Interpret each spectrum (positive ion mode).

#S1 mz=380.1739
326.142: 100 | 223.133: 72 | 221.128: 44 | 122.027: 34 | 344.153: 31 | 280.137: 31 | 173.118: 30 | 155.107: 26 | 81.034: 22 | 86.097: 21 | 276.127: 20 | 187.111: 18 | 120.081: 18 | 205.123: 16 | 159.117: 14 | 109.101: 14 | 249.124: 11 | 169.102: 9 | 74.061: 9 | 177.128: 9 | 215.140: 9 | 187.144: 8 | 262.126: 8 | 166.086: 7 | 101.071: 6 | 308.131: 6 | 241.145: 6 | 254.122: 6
Ranked ion formulas (unconfirmed): C19H27ClN3O3+ (88% of fragment height). Losses from the precursor: 2 H2O to 344.153, 3 H2O to 326.142. Low-mass fragments fit 173.118 C9H17O3+, 169.102 C13H13+, 159.117 C12H15+, 155.107 C9H15O2+, 120.081 C8H10N+, 109.101 C8H13+, 101.071 C4H9N2O+, 86.097 C5H12N+, 81.034 C5H5O+, 74.061 C3H8NO+. Often a marker: 120.081 (phenylalanine immonium), 86.097 (leucine or isoleucine immonium); isomers are possible. RT = 262 s

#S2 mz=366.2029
173.129: 100 C8H17N2O2+ loss of C10H11NO3 | 207.113: 62 C11H15N2O2+ loss of C7H13NO3 | 86.097: 30 C5H12N+ | 120.081: 29 C8H10N+ | 201.124: 22 C9H17N2O3+ loss of C9H11NO2 | 87.056: 16 C3H7N2O+ | 166.086: 12 C9H12NO2+ | 235.108: 11 C12H15N2O3+ loss of C6H13NO2 | 60.045: 8 C2H6NO+ | 162.091: 7 C10H12NO+ | 128.107: 5 C7H14NO+ | 253.153: 3 | 144.081: 2 | 132.102: 2
[M+H]+ of C18H27N3O5; a weak lead is Ser-Leu-Phe, CC(C)CC(NC(=O)C(N)CO)C(=O)NC(Cc1ccccc1)C(=O)O or something close to it. RT = 264 s.
Candidates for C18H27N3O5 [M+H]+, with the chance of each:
26% Ser-Leu-Phe, CC(C)CC(NC(=O)C(N)CO)C(=O)NC(Cc1ccccc1)C(=O)O
7% Ser-Ile-Phe, CCC(C)C(NC(=O)C(N)CO)C(=O)NC(Cc1ccccc1)C(=O)O
67% none of these

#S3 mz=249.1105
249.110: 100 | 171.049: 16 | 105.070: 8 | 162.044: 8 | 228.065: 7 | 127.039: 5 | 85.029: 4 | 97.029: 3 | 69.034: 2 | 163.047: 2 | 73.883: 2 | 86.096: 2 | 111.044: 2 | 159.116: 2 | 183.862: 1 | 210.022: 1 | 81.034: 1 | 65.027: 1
Low-mass fragments fit 127.039 C6H7O3+, 105.070 C8H9+, 97.029 C5H5O2+, 86.096 C5H12N+, 85.029 C4H5O2+, 81.034 C5H5O+, 69.034 C4H5O+. RT = 269 s

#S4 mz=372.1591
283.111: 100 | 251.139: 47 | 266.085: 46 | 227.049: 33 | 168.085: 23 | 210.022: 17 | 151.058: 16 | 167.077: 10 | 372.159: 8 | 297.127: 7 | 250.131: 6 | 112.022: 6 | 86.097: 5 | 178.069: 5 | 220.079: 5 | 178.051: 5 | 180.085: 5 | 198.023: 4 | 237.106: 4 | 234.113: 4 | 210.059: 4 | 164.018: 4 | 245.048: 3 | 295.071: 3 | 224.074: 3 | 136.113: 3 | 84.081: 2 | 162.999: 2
Ranked ion formulas (unconfirmed): C16H26N3O5S+ (97% of fragment height). The first would be C16H25N3O5S as [M+H]+. Assuming C16H26N3O5S+: fragment formulas: 297.127 C14H21N2O3S+, 283.111 C13H19N2O3S+, 266.085 C13H16NO3S+, 251.139 C13H19N2O3+, 237.106 C12H17N2OS+, 234.113 C13H16NO3+, 227.049 C9H11N2O3S+, 220.079 C12H14NOS+, 210.059 C10H12NO2S+, 210.022 C9H8NO3S+, 198.023 C8H8NO3S+, 180.085 C10H14NS+, 178.069 C10H12NS+, 178.051 C9H8NO3+, 168.085 C9H14NS+, 151.058 C9H11S+, 112.022 C5H6NS+, 86.097 C5H12N+. RT = 271 s

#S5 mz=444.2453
85.029: 100 C4H5O2+ | 145.050: 70 C6H9O4+ | 127.039: 41 C6H7O3+ | 97.029: 24 C5H5O2+ | 147.044: 23 C9H7O2+ | 163.060: 17 C6H11O5+ | 355.132: 16 | 251.103: 14 | 109.029: 9 C6H5O2+ | 298.131: 8 | 69.034: 7 C4H5O+ | 91.039: 6 C3H7O3+ | 323.160: 6 | 61.029: 5 C2H5O2+ | 136.076: 5 | 99.044: 5 C5H7O2+ | 338.107: 4 | 227.049: 4 | 281.104: 3 | 130.050: 3 | 73.029: 3 | 70.066: 3 | 86.097: 3 | 240.105: 3 | 337.122: 3 | 120.081: 3 | 292.101: 3 | 282.115: 3
[M+NH4]+ of C18H34O11; a weak lead is CCCCCCOC1OC(COC2OC(CO)C(O)C(O)C2O)C(O)C(O)C1O or something close to it. RT = 272 s.
Candidates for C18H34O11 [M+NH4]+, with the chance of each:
25% CCCCCCOC1OC(CO)C(OC2OC(CO)C(O)C(O)C2O)C(O)C1O
4% CCCCCCOC1OC(COC2OC(CO)C(O)C(O)C2O)C(O)C(O)C1O
71% none of these

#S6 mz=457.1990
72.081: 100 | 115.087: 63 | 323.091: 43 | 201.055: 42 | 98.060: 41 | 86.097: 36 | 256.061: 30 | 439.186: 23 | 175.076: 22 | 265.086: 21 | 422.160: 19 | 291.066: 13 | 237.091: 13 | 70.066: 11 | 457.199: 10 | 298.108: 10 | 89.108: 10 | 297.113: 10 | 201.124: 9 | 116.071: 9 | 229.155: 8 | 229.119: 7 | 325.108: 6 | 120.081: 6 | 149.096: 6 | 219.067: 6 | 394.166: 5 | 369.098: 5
Ranked ion formulas (unconfirmed): C24H29N2O7+ (96% of fragment height). Low-mass fragments fit 149.096 C10H13O+, 120.081 C8H10N+, 116.071 C5H10NO2+, 115.087 C5H11N2O+, 98.060 C5H8NO+, 89.108 C4H13N2+, 86.097 C5H12N+, 72.081 C4H10N+, 70.066 C4H8N+. Often a marker: 86.097 (leucine or isoleucine immonium); isomers are possible. RT = 278 s

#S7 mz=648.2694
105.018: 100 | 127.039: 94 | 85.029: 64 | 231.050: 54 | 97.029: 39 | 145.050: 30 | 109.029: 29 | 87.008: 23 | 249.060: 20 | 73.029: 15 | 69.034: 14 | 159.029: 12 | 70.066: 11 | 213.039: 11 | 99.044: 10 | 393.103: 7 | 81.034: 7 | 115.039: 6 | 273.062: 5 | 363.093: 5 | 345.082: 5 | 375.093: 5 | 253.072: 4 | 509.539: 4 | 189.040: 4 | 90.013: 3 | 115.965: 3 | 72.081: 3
Low-mass fragments fit 159.029 C6H7O5+, 145.050 C6H9O4+, 127.039 C6H7O3+, 115.039 C5H7O3+, 109.029 C6H5O2+, 105.018 C3H5O4+, 99.044 C5H7O2+, 97.029 C5H5O2+, 87.008 C3H3O3+, 85.029 C4H5O2+, 81.034 C5H5O+, 73.029 C3H5O2+, 70.066 C4H8N+, 69.034 C4H5O+. RT = 281 s

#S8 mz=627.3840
86.097: 100 C5H12N+ | 225.124: 24 C11H17N2O3+ | 627.382: 23 precursor | 70.066: 23 C4H8N+ | 255.145: 21 C11H19N4O3+ | 272.172: 13 C11H22N5O3+ | 175.119: 12 C6H15N4O2+ | 140.082: 8 C6H10N3O+ | 243.134: 6 C11H19N2O4+ | 112.087: 5 C5H10N3+ | 115.087: 4 | 158.092: 4 | 230.151: 3 | 212.141: 2 | 356.218: 2 | 609.363: 2
Ion formula probably C28H51N8O8+. RT = 285 s

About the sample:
Instrument: Q Exactive
Material: Tomato
Method: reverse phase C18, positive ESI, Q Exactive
Extract: methanol-water 1:1
Data set: Burger ingredients common human diet
MassIVE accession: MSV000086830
